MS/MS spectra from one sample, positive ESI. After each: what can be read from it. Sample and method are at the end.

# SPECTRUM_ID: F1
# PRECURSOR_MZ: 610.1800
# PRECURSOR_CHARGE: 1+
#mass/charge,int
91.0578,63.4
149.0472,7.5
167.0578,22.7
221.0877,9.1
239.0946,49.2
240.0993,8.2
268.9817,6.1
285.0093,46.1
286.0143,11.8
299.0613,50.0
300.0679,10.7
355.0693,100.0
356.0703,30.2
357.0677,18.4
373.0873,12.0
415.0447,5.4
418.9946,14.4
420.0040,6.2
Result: Reads as siloxane background ion. Elutes at 1.8 min.

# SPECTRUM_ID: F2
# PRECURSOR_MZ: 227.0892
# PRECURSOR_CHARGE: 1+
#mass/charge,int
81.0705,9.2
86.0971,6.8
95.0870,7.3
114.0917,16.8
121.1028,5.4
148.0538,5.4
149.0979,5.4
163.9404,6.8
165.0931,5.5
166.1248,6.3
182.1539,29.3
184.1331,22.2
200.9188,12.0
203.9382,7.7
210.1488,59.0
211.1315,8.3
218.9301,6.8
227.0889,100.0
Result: Fragments with one fitting formula: 81.0705 C6H9+. Elutes at 1.8 min.

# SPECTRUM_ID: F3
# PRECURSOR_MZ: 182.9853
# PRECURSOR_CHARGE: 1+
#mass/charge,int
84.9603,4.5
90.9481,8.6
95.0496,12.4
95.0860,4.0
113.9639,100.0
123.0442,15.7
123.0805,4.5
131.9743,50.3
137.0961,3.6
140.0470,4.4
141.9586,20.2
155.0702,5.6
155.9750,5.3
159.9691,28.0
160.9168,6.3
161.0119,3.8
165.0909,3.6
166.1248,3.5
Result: Probably not a sample metabolite as such: iron adduct ion, FeC5H7N2O2+. This scan alone may not settle the call. Elutes at 1.8 min.

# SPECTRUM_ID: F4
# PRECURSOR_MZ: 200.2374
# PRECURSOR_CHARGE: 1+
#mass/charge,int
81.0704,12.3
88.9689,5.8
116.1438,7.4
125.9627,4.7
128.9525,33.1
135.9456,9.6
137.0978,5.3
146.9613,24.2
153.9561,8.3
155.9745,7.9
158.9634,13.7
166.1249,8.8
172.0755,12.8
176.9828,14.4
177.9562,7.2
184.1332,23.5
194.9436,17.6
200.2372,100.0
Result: Ion formula probably C13H30N+. Elutes at 1.8 min.

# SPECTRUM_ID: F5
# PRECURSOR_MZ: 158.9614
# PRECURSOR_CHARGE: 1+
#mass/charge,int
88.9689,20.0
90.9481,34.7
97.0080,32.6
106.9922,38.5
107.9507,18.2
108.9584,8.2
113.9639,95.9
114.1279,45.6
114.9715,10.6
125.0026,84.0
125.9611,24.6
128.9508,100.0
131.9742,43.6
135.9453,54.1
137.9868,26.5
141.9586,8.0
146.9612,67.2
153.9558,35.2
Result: Reads as inorganic or metal-containing ion. Elutes at 1.8 min.

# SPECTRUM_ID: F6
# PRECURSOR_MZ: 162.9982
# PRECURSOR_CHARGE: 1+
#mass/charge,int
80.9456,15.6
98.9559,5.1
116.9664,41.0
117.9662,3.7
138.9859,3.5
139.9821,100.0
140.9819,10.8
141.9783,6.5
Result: Reads as inorganic or metal-containing ion. Elutes at 1.8 min.

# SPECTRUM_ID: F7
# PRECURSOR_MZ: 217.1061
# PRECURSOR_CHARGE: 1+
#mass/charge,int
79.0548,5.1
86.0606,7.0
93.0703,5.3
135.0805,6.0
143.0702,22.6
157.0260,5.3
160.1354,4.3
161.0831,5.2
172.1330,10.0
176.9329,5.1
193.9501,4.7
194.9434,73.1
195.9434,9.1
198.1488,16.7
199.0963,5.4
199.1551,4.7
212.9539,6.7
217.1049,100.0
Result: Fragments with one fitting formula: 143.0702 C7H11O3+, 93.0703 C7H9+, 86.0606 C4H8NO+, 79.0548 C6H7+. Elutes at 1.8 min.

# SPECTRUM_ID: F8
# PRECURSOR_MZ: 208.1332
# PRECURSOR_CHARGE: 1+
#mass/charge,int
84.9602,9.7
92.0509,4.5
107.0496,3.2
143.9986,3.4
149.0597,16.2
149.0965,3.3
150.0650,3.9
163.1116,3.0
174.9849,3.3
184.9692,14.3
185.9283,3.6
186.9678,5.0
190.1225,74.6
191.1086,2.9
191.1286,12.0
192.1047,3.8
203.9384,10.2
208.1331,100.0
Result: Ion formula probably C12H18NO2+. Elutes at 1.8 min.
Peak assignments: 107.0496 C7H7O+; 149.0597 C9H9O2+ (loss of C3H9N); 149.0965 C10H13O+ (loss of C2H5NO); 163.1116 C11H15O+ (loss of CH3NO); 190.1225 C12H16NO+ (loss of H2O); 208.1331 precursor

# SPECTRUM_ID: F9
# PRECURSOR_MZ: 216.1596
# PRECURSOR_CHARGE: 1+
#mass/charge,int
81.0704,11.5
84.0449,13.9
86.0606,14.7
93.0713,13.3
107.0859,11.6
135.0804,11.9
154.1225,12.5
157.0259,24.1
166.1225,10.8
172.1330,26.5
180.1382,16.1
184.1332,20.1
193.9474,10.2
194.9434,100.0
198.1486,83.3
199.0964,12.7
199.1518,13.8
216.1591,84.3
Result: The ion is C11H22NO3+. Elutes at 1.8 min.
Peak assignments: 81.0704 C6H9+; 84.0449 C4H6NO+; 86.0606 C4H8NO+; 107.0859 C8H11+; 135.0804 C9H11O+ (loss of C2H11NO2); 154.1225 C9H16NO+ (loss of C2H6O2); 166.1225 C10H16NO+ (loss of CH6O2); 172.1330 C9H18NO2+ (loss of C2H4O); 180.1382 C11H18NO+ (loss of 2 H2O); 184.1332 C10H18NO2+ (loss of CH4O); 198.1486 C11H20NO2+ (loss of H2O); 216.1591 precursor

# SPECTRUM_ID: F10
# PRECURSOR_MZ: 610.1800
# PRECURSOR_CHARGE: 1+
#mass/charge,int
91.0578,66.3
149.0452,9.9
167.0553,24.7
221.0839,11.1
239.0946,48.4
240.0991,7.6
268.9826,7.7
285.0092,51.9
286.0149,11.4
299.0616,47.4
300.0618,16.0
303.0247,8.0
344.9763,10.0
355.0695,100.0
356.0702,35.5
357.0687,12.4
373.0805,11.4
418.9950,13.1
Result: Reads as siloxane background ion. Elutes at 1.9 min.

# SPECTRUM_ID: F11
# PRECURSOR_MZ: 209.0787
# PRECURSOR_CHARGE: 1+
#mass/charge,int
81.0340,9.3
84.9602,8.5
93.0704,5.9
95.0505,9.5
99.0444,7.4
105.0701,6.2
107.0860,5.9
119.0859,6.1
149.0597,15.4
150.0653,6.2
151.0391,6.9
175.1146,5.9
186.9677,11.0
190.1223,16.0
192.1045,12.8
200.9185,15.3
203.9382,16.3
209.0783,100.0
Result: Ion formula probably C9H14NaO4+. This scan alone may not settle the call. Elutes at 1.9 min.

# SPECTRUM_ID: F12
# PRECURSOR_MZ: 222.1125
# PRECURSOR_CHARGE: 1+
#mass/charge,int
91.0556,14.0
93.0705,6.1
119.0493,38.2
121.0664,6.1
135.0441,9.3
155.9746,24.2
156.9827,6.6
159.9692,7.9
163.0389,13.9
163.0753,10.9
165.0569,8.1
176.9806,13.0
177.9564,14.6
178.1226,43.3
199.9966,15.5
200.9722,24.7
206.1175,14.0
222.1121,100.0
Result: The ion is C12H16NO3+. Elutes at 1.9 min.

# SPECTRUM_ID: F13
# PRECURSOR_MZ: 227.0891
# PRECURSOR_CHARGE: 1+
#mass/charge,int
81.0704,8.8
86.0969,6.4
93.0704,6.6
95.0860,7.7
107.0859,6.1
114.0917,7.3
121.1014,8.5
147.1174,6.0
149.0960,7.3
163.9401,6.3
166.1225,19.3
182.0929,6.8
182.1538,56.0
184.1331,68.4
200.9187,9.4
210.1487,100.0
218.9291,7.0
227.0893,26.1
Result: Ion formula probably C9H16NaO5+. Another ion of the same compound would help confirm this. Some main peaks are unassigned, so the spectrum may be mixed. Elutes at 1.9 min.

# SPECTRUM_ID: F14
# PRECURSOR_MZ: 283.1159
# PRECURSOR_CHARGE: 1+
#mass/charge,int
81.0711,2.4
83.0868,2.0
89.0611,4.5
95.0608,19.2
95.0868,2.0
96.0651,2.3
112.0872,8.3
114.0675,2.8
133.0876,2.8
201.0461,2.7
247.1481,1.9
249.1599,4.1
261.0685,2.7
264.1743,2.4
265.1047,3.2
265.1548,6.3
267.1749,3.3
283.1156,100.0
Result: Losses from the precursor: H2O to 265.1047. Fragments with one fitting formula: 112.0872 C5H10N3+, 95.0608 C5H7N2+. Elutes at 1.9 min.

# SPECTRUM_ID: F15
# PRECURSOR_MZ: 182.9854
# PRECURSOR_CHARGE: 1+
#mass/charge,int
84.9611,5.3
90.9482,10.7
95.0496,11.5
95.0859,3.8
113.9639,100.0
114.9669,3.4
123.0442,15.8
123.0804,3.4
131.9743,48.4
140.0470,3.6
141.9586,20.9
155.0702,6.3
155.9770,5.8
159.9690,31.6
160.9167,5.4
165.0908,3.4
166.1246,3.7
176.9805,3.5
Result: Probably not a sample metabolite as such: iron adduct ion, FeC5H7N2O2+. This scan alone may not settle the call. Elutes at 1.9 min.

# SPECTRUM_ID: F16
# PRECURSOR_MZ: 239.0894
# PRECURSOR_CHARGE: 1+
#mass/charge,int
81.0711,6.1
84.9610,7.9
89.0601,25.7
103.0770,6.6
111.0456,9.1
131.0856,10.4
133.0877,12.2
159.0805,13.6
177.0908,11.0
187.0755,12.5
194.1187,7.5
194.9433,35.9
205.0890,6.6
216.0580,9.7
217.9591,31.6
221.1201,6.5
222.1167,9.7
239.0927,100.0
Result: Fragments with one fitting formula: 89.0601 C4H9O2+. Often a marker: 89.0601 (polyethylene glycol unit); isomers are possible. Elutes at 1.9 min.

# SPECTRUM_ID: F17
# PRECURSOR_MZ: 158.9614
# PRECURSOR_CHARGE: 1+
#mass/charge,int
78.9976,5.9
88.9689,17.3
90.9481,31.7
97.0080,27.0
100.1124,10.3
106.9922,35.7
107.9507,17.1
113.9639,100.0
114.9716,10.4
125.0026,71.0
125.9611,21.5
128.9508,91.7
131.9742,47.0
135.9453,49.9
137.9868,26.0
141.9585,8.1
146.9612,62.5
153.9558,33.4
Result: Reads as inorganic or metal-containing ion. Elutes at 1.9 min.

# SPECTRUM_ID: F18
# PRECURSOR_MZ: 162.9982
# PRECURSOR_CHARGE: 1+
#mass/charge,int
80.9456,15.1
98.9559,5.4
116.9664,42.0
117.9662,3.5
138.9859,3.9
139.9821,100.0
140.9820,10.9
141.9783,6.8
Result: Reads as inorganic or metal-containing ion. Elutes at 1.9 min.

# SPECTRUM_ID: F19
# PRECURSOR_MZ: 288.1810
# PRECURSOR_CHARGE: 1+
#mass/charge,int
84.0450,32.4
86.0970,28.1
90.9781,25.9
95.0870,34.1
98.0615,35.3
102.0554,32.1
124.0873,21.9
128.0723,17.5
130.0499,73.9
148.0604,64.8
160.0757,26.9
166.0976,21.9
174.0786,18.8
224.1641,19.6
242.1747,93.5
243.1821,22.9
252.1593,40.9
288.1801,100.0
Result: Likely formula C14H25NO5 ([M+H]+, ion C14H26NO5+). Likely class: Carboxylic acids and derivatives. Elutes at 1.9 min.
Peak assignments: 84.0450 C4H6NO+; 86.0970 C5H12N+; 102.0554 C4H8NO2+; 130.0499 C5H8NO3+; 148.0604 C5H10NO4+; 224.1641 C13H22NO2+ (loss of CH2O2 + H2O); 242.1747 C13H24NO3+ (loss of CH2O2); 252.1593 C14H22NO3+ (loss of 2 H2O); 288.1801 precursor
Structure candidates for C14H25NO5 [M+H]+, most likely first: 0.28 2-(3-methyloctanoylamino)pentanedioic acid, CCCCCC(C)CC(=O)NC(CCC(=O)O)C(=O)O; 0.09 Glu-C9:0, CCCCCCCCC(=O)NC(CCC(=O)O)C(=O)O (in silico); 0.63 none of these

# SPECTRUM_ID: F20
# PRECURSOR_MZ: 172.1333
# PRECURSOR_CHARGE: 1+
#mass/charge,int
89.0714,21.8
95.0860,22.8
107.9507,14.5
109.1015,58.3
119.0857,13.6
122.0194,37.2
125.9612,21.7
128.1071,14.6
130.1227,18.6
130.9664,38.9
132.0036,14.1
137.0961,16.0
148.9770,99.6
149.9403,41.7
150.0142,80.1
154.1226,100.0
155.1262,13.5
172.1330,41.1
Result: [M+H]+ of C9H17NO2; probably gabapentin, NCC1(CC(=O)O)CCCCC1 or a near isomer. Some main peaks are unassigned, so the spectrum may be mixed. Elutes at 1.9 min.

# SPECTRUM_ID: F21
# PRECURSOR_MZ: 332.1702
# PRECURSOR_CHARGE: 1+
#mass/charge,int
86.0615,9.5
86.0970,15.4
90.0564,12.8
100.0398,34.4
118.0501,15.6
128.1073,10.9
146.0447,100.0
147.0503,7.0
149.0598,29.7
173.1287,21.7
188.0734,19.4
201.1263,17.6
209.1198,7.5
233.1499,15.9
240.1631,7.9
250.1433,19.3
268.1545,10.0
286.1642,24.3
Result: Likely formula C15H25NO7 ([M+H]+, ion C15H26NO7+). Elutes at 1.9 min.
Peak assignments: 86.0970 C5H12N+; 100.0398 C4H6NO2+; 118.0501 C4H8NO3+; 128.1073 C7H14NO+; 146.0447 C5H8NO4+; 149.0598 C9H9O2+; 250.1433 C14H20NO3+ (loss of CH6O4); 268.1545 C14H22NO4+ (loss of CH2O2 + H2O); 286.1642 C14H24NO5+ (loss of CH2O2)

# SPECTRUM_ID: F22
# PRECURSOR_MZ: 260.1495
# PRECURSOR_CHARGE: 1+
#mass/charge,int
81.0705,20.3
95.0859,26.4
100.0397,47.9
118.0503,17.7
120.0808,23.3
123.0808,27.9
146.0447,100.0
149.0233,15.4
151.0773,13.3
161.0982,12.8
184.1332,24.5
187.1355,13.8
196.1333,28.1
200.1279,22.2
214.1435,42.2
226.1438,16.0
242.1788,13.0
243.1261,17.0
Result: Ion formula probably C12H22NO5+. Elutes at 1.9 min.
Peak assignments: 81.0705 C6H9+; 95.0859 C7H11+; 100.0397 C4H6NO2+; 118.0503 C4H8NO3+; 120.0808 C8H10N+; 123.0808 C8H11O+; 146.0447 C5H8NO4+; 184.1332 C10H18NO2+ (loss of C2H4O3); 196.1333 C11H18NO2+ (loss of CH2O2 + H2O); 200.1279 C10H18NO3+ (loss of C2H4O2); 214.1435 C11H20NO3+ (loss of CH2O2)

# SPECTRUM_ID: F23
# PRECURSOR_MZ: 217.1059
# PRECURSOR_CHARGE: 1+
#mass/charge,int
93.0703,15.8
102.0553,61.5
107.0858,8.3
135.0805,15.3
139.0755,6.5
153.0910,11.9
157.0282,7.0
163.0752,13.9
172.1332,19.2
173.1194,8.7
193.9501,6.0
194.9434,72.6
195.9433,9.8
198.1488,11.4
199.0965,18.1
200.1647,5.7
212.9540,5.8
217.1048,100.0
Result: Losses from the precursor: H2O to 199.0965, 3 H2O to 163.0752, CH2O2 + H2O to 153.0910. Fragments with one fitting formula: 107.0858 C8H11+, 93.0703 C7H9+. Elutes at 1.9 min.

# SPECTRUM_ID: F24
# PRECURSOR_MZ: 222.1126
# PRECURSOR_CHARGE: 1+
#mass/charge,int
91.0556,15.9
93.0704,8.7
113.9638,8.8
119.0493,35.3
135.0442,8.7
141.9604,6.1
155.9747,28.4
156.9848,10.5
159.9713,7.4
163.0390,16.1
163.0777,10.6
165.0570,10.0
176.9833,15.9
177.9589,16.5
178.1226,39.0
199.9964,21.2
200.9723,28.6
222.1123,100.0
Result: The ion is C12H16NO3+. Elutes at 1.9 min.

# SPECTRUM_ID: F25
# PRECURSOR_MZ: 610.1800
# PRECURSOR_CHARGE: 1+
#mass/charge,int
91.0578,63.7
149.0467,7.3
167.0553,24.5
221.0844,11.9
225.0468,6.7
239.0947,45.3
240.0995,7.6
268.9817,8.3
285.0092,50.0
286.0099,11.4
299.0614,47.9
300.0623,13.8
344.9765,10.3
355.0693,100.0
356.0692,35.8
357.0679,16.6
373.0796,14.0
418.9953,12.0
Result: Reads as siloxane background ion. Elutes at 2.0 min.

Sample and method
Species named by the depositors: Homo sapiens
Instrument: Q Exactive
Preparation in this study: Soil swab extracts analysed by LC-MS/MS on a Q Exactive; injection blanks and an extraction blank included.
Setting: pine forest
Material: soil beneath corpse left hip
Time: 16 days since placement
Health: post rupture
Treatment: corpse decomposition
Study: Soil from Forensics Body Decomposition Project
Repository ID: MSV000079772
